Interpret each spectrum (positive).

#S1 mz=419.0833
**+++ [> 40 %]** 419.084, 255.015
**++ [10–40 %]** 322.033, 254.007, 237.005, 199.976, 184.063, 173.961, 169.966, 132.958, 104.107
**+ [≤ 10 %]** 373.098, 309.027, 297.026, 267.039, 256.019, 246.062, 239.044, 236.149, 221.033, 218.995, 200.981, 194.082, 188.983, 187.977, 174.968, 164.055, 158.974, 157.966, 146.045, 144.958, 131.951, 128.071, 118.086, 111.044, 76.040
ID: Candidate ion formulas, none certain: C18H19N4O4S2+ (96% of fragment height). Low-mass fragments fit 104.107 C5H14NO+. Commonly read as 104.107 (choline), though other structures fit. Retention time: 1.7 min.

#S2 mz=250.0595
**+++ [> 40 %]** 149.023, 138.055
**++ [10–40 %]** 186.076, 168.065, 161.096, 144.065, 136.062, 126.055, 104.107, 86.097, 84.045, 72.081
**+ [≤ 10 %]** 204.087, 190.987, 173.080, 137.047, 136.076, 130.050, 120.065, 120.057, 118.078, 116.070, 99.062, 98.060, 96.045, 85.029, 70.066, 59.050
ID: The ion is C7H18KNO4P+. This ion alone may not settle the call. Retention time: 1.7 min.

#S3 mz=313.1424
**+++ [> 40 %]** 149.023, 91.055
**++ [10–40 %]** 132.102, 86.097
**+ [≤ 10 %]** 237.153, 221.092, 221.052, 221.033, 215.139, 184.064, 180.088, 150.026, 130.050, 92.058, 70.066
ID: Low-mass fragments fit 132.102 C6H14NO2+, 91.055 C7H7+, 86.097 C5H12N+. Commonly read as 91.055 (benzyl or tropylium), 86.097 (leucine or isoleucine immonium), though other structures fit. Retention time: 1.7 min.

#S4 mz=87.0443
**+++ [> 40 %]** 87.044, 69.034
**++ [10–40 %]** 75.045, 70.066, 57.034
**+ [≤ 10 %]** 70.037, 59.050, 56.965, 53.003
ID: Precursor loses H2O to 69.034, CH2O to 57.034. Low-mass fragments fit 69.034 C4H5O+, 59.050 C3H7O+, 57.034 C3H5O+. Retention time: 1.7 min.

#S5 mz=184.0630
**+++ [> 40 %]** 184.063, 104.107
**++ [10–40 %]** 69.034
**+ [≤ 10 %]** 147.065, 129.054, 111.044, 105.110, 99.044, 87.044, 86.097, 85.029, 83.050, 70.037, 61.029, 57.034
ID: Best ion formula, uncertain: C5H14NO4S+. (p = 0.72). Retention time: 1.7 min.
Annotated peaks: m/z 184.063 precursor; m/z 104.107 C5H14NO+ loss of SO3; m/z 86.097 C5H12N+ loss of H2O4S; m/z 83.050 C5H7O+; m/z 69.034 C4H5O+

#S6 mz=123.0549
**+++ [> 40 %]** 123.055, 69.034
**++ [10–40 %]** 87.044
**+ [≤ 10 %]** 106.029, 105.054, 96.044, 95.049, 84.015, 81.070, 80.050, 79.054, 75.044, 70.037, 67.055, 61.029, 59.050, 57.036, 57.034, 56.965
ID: Likely Nicotinamide, NC(=O)c1cccnc1 (C6H6N2O, [M+H]+). Class: Pyridines and derivatives. (p = 0.71). Retention time: 1.7 min.
Candidates for C6H6N2O [M+H]+, with the chance of each: Nicotinamide, NC(=O)c1cccnc1 0.71; Isonicotinamide, NC(=O)c1ccncc1 0.17; not listed 0.12
Annotated peaks: m/z 123.055 precursor; m/z 96.044 C5H6NO+ loss of HCN; m/z 80.050 C5H6N+ loss of HNCO; m/z 69.034 C4H5O+ loss of C2H2N2; m/z 57.034 C3H5O+ loss of C3H2N2

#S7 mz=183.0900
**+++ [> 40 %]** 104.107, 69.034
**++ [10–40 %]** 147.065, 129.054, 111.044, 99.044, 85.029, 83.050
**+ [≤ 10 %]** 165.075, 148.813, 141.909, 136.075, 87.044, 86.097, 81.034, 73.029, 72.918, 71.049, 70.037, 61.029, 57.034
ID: Low-mass fragments fit 111.044 C6H7O2+, 104.107 C5H14NO+, 86.097 C5H12N+, 61.029 C2H5O2+. Commonly read as 104.107 (choline), though other structures fit. Retention time: 1.7 min.

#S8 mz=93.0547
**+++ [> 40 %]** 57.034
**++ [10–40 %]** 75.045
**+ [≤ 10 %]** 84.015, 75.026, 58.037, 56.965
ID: Tentatively Glycerol, OCC(O)CO (C3H8O3, [M+H]+). Class: Organooxygen compounds. A better scan would help confirm this. (p = 0.54). Retention time: 1.7 min.
Candidates for C3H8O3 [M+H]+, with the chance of each: Glycerol, OCC(O)CO 0.54; propane-1,1,2-triol, CC(O)C(O)O 0.07; propane-1,2,2-triol, CC(O)(O)CO 0.03; not listed 0.36
Annotated peaks: m/z 75.045 C3H7O2+ loss of H2O; m/z 57.034 C3H5O+ loss of 2 H2O

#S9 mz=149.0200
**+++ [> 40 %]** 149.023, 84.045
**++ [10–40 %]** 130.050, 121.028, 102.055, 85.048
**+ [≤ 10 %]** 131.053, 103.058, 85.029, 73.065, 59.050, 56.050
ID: No annotation. Retention time: 1.7 min.

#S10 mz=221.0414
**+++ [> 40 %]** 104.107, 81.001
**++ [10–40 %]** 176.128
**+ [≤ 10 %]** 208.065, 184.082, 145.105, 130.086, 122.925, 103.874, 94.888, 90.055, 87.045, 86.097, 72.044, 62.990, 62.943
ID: Best ion formula, uncertain: C6H14KO6+. This ion alone may not settle the call. Some main peaks are unassigned, so the spectrum may be mixed. Retention time: 1.7 min.

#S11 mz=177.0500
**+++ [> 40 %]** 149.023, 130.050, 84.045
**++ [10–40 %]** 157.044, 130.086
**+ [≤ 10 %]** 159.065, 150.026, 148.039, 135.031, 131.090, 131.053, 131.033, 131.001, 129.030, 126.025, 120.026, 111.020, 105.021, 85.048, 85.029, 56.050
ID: Best ion formula, uncertain: C5H9N2O5+. Some main peaks are unassigned, so the spectrum may be mixed. Retention time: 1.7 min.

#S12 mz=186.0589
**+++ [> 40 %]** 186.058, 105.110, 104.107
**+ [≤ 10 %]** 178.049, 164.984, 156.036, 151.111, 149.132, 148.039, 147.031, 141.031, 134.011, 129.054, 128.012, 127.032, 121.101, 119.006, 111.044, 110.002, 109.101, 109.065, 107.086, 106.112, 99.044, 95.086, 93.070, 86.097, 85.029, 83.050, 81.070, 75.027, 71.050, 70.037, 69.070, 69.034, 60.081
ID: Low-mass fragments fit 107.086 C8H11+, 69.034 C4H5O+. Retention time: 1.8 min.

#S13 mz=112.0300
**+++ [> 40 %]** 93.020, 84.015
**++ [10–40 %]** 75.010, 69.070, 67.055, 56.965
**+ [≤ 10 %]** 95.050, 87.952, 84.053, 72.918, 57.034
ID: Unknown. Retention time: 1.8 min.

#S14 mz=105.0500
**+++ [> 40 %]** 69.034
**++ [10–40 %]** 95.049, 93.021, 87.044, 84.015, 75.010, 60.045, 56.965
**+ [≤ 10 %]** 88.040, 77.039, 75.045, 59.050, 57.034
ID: Not annotated. Retention time: 1.8 min.

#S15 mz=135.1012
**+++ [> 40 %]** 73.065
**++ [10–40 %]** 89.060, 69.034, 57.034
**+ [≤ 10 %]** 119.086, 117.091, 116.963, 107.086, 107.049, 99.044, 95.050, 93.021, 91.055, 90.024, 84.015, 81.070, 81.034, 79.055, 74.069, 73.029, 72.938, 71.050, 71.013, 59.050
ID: Likely 2-(2-Ethoxyethoxy)ethanol, CCOCCOCCO (C6H14O3, [M+H]+). Class: Organooxygen compounds. (p = 0.77). Retention time: 1.8 min.
Candidates for C6H14O3 [M+H]+, with the chance of each: 2-(2-Ethoxyethoxy)ethanol, CCOCCOCCO 0.77; not listed 0.23
Annotated peaks: m/z 89.060 C4H9O2+ loss of C2H6O; m/z 73.065 C4H9O+ (*CCOCC); m/z 73.029 C3H5O2+ loss of C3H10O; m/z 69.034 C4H5O+ loss of C2H10O2; m/z 59.050 C3H7O+ loss of C3H8O2; m/z 57.034 C3H5O+ loss of C3H10O2

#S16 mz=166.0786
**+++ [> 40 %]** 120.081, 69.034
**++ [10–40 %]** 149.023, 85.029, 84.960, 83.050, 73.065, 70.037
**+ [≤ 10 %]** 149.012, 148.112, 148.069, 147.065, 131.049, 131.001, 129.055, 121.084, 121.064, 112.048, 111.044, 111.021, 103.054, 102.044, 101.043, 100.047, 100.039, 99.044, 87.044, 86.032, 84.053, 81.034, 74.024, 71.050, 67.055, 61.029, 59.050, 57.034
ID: No annotation. Retention time: 1.8 min.

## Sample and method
The study covers: Bacteria, Fungi
Mass spectrometer: Q Exactive Plus
Preparation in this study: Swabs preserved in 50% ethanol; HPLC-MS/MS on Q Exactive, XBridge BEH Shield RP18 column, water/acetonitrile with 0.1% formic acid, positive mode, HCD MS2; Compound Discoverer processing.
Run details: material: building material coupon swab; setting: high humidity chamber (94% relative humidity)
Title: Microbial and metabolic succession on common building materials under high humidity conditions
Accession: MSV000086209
